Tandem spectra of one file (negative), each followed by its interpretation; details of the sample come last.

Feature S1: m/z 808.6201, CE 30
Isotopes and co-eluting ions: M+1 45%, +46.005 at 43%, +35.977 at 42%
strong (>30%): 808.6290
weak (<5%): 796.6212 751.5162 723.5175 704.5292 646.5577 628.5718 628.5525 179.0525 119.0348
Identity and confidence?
Likely formula C47H87NO9 ([M-H]-, ion C47H86NO9-). Class: Sphingolipids. A better scan would help confirm this. Retention time: 1.7 min.
Peaks: 119.0348 C4H7O4- | 628.5718 C41H74NO3- | 808.6290 precursor

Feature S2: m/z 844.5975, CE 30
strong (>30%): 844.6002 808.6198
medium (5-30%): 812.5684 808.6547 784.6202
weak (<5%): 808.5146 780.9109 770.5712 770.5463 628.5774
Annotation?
Losses from the precursor: CH4O to 812.5684, HCl to 808.6198. No formula scored well. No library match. Retention time: 1.7 min.

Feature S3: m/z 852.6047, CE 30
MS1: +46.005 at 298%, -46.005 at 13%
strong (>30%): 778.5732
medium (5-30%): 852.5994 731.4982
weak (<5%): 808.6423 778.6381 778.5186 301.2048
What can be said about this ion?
Best ion formula, uncertain: C48H87NO9P-. A better scan would help confirm this. Retention time: 1.7 min.
Peaks: 778.5732 C45H81NO7P- (loss of C3H6O2)

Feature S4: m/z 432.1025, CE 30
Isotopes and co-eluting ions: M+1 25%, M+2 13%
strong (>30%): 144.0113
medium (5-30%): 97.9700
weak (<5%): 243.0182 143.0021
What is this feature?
Formula candidates: C16H22N3O9S-, score 0.15. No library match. Retention time: 1.7 min.

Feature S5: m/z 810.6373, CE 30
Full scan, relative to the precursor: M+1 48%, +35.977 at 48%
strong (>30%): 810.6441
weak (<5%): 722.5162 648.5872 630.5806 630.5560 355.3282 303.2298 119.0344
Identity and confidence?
Likely formula C47H89NO9 ([M-H]-, ion C47H88NO9-). A better scan would help confirm this. Retention time: 1.7 min.
Peaks: 119.0344 C4H7O4- | 303.2298 C20H31O2- | 630.5560 C44H72NO- | 630.5806 C41H76NO3- | 648.5872 C41H78NO4- | 810.6441 precursor

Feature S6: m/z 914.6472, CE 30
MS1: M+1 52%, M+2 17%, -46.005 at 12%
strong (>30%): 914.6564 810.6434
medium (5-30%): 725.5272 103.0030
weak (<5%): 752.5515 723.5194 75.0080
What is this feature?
Best ion formula, uncertain: C50H93NO11P-. This ion alone may not settle the call. Retention time: 1.7 min.

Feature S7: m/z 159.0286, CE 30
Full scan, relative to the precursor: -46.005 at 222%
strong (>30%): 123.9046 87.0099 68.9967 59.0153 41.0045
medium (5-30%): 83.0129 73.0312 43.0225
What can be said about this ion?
Best ion formula, uncertain: C6H7O5-. Retention time: 1.7 min.
Peaks: 41.0045 C2HO- | 59.0153 C2H3O2- | 68.9967 C3HO2- (loss of C3H6O3) | 73.0312 C3H5O2- (loss of C3H2O3) | 83.0129 C4H3O2- (loss of C2H4O3) | 87.0099 C3H3O3- (loss of C3H4O2)

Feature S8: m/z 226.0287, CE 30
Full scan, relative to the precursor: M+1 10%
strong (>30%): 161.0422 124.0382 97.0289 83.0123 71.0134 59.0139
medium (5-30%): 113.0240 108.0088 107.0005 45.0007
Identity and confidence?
Best ion formula, uncertain: C7H11ClNO5-. What was isolated is the M+2 isotope of that ion. Retention time: 1.7 min.

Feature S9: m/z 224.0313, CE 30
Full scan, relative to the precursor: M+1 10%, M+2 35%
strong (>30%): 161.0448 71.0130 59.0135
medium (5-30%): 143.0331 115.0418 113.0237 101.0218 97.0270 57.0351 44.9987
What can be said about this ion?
Best ion formula, uncertain: C7H11ClNO5-. Retention time: 1.7 min.
Peaks: 44.9987 CHO2- | 57.0351 C3H5O- | 59.0135 C2H3O2- | 71.0130 C3H3O2- | 113.0237 C5H5O3- | 115.0418 C5H7O3- | 143.0331 C6H7O4- (loss of CH4ClNO) | 161.0448 C6H9O5- (loss of CH2ClN)

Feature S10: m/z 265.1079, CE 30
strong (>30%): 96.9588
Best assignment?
Likely formula C11H22O5S ([M-H]-, ion C11H21O5S-). Class: Organic sulfuric acids and derivatives. A better scan would help confirm this. The spectrum may be mixed. Retention time: 1.7 min.
Peaks: 96.9588 HO4S-
Possible structures for C11H22O5S [M-H]- (probability): 3-oxoundecyl hydrogen sulfate, CCCCCCCCC(=O)CCOS(=O)(=O)O: 12% | none of these: 88%

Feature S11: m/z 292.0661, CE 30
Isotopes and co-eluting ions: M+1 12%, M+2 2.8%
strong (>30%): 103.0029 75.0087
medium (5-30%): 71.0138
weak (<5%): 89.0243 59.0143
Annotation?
Formula candidates: C10H14NO9-, score 0.85. Top candidate: [M-H]- of C10H15NO9. Assuming C10H14NO9-: peaks explained: 103.0029 C3H3O4-, 75.0087 C2H3O3-, 71.0138 C3H3O2-. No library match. Retention time: 1.7 min.

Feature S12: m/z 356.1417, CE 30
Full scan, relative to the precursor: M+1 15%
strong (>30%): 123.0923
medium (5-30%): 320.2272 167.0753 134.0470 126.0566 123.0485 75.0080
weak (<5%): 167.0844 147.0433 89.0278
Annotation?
Small ions: 75.0080 C2H3O3-. Formula candidates: C19H22N3O2S-, score 0.45. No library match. Retention time: 1.7 min.

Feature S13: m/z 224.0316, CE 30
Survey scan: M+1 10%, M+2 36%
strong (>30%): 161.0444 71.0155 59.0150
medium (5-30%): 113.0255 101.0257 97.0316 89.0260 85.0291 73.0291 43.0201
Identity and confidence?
Best ion formula, uncertain: C7H11ClNO5-. Retention time: 1.8 min.
Peaks: 43.0201 C2H3O- | 59.0150 C2H3O2- | 71.0155 C3H3O2- | 73.0291 C3H5O2- | 85.0291 C4H5O2- | 89.0260 C3H5O3- | 101.0257 C4H5O3- | 113.0255 C5H5O3- | 161.0444 C6H9O5- (loss of CH2ClN)

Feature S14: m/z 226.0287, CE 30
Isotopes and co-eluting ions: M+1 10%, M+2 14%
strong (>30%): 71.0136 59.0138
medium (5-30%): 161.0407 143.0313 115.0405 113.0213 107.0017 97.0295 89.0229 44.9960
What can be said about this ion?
Best ion formula, uncertain: C7H11ClNO5-. What was isolated is the M+2 isotope of that ion. Retention time: 1.8 min.

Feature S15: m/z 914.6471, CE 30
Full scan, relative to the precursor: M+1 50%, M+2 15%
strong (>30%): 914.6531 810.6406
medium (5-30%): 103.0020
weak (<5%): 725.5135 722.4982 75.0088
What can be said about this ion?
Best ion formula, uncertain: C50H93NO11P-. This ion alone may not settle the call. Retention time: 1.8 min.
Peaks: 75.0088 C2H3O3- | 103.0020 C3H3O4- | 914.6531 precursor

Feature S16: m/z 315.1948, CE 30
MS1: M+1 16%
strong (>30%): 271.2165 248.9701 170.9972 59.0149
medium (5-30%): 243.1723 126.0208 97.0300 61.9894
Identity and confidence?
The ion is C20H27O3-. A better scan would help confirm this. Much of the strong signal is not assigned to this ion. Retention time: 1.8 min.

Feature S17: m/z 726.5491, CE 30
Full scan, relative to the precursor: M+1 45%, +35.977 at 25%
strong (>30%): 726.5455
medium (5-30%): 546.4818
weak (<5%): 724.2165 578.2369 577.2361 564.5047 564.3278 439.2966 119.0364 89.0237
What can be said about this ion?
Likely the lipid HexCer 35:2;O3 (C41H77NO9, [M-H]-). Retention time: 1.8 min.
Peaks: 89.0237 C3H5O3- | 119.0364 C4H7O4- | 564.5047 C35H66NO4- | 726.5455 precursor

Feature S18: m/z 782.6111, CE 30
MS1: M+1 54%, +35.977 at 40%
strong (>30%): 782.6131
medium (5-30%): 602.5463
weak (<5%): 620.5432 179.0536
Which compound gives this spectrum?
Likely formula C45H85NO9 ([M-H]-, ion C45H84NO9-). A better scan would help confirm this. Retention time: 1.8 min.
Peaks: 602.5463 C39H72NO3- | 782.6131 precursor

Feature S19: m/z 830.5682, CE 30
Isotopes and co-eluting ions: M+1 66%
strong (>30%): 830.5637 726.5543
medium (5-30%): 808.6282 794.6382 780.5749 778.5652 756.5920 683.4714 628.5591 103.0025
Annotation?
Small ions: 103.0025 C3H3O4-. No formula scored well. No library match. Retention time: 1.8 min.

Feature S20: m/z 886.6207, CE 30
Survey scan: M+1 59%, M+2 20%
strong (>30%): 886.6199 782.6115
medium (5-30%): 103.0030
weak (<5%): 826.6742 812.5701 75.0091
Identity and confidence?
Best ion formula, uncertain: C48H89NO11P-. This ion alone may not settle the call. Retention time: 1.8 min.

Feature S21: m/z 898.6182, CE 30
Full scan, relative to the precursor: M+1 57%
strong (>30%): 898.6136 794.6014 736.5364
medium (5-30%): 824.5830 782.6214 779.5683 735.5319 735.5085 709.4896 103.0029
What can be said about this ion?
Best ion formula, uncertain: C49H89NO11P-. This ion alone may not settle the call. Retention time: 1.8 min.
Peaks: 103.0029 C3H3O4- | 898.6136 precursor

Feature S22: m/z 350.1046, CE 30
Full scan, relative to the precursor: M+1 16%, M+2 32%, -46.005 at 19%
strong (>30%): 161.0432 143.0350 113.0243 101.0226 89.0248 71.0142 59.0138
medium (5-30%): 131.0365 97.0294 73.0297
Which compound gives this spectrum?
Best ion formula, uncertain: C13H20NO10-. Retention time: 1.8 min.
Peaks: 59.0138 C2H3O2- | 71.0142 C3H3O2- | 73.0297 C3H5O2- | 89.0248 C3H5O3- | 97.0294 C5H5O2- | 101.0226 C4H5O3- | 113.0243 C5H5O3- | 131.0365 C5H7O4- | 143.0350 C6H7O4-

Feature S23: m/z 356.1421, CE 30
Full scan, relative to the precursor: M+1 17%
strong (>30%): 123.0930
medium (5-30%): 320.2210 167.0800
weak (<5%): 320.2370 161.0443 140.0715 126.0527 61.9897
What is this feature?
Formula candidates: C15H22N3O7-, score 0.10. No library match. Retention time: 1.8 min.

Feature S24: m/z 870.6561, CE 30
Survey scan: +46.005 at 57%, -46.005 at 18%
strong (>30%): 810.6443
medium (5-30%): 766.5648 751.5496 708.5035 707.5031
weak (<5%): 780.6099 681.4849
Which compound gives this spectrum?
Best ion formula, uncertain: C49H92NO11-. A better scan would help confirm this. Retention time: 1.8 min.
Peaks: 810.6443 C47H88NO9- (loss of C2H4O2)

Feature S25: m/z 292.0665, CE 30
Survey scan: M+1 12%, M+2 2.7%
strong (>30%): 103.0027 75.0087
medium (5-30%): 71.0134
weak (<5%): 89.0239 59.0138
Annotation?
Formula candidates: C10H14NO9-, score 0.83. Top candidate: [M-H]- of C10H15NO9. Assuming C10H14NO9-: main product ions: 103.0027 C3H3O4-, 75.0087 C2H3O3-, 71.0134 C3H3O2-. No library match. Retention time: 1.8 min.

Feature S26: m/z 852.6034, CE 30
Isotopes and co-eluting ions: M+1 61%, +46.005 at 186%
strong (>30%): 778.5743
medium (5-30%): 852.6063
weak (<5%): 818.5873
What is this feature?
The ion is C48H87NO9P-. A better scan would help confirm this. Retention time: 1.8 min.

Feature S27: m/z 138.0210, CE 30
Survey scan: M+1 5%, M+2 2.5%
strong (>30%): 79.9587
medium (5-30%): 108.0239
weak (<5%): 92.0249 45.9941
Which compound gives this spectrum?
[M-H]- of C3H9NO3S; best candidate, uncertain: Homotaurine, NCCCS(=O)(=O)O. Retention time: 1.8 min.
Possible structures for C3H9NO3S [M-H]- (probability): Homotaurine, NCCCS(=O)(=O)O: 52% | N-Methyltaurine, CNCCS(=O)(=O)O: 9% | none of these: 39%

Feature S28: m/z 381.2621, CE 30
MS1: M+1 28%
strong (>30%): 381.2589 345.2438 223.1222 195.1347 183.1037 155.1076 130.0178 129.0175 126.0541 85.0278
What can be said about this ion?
Losses from the precursor: 2 H2O to 345.2438. No formula scored well. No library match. Retention time: 1.8 min.

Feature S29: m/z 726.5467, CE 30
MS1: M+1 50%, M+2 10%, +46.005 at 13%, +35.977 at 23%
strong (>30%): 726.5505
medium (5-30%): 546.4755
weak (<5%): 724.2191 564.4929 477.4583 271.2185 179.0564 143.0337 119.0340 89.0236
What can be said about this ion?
Best ion formula, uncertain: C41H76NO9-. Class: Sphingolipids. A better scan would help confirm this. Retention time: 1.9 min.
Peaks: 89.0236 C3H5O3- | 119.0340 C4H7O4- | 143.0337 C6H7O4- | 179.0564 C6H11O6- | 546.4755 C31H64NO6- | 564.4929 C35H66NO4- | 726.5505 precursor

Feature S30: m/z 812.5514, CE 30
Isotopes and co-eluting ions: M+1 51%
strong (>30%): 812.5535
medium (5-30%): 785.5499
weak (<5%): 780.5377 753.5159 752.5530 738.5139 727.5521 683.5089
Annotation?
Best ion formula, uncertain: C44H79NO10P-. A better scan would help confirm this. Retention time: 1.9 min.

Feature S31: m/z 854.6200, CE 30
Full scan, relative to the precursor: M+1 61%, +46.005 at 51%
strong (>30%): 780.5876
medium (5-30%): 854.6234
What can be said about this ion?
Likely formula C46H86NO7P ([M+CH3COO]-, ion C48H89NO9P-). Class: Glycerophospholipids. A better scan would help confirm this. Retention time: 1.9 min.
Peaks: 780.5876 C45H83NO7P- (loss of C3H6O2) | 854.6234 precursor

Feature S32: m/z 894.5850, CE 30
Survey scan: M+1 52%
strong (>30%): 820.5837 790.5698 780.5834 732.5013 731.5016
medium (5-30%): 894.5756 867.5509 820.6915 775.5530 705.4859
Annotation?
Best ion formula, uncertain: C47H86NNaO11P-. This ion alone may not settle the call. Retention time: 1.9 min.

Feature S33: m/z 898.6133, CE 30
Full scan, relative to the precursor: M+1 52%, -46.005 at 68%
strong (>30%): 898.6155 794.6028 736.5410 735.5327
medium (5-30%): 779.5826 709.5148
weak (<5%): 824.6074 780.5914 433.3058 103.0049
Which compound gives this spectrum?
Best ion formula, uncertain: C49H89NO11P-. This ion alone may not settle the call. Retention time: 1.9 min.
Peaks: 103.0049 C3H3O4- | 709.5148 C41H74O7P- | 779.5826 C42H84O10P- | 794.6028 C46H85NO7P- | 898.6155 precursor

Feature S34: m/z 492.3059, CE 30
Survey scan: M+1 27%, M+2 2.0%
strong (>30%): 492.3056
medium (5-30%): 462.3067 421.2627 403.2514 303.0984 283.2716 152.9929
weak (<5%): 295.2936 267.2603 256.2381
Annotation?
Best ion formula, uncertain: C24H47NO7P-. A better scan would help confirm this. Retention time: 1.9 min.

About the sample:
MS platform: ABI Sciex 6600 TripleTOF
Run details: run type: pooled QC; method: HILIC, negative mode; chromatography: HILIC; ACQUITY UPLC BEH Amide (100 x 2.1mm,1.7um); sample source: holobiont; material: Holobiont
Dataset: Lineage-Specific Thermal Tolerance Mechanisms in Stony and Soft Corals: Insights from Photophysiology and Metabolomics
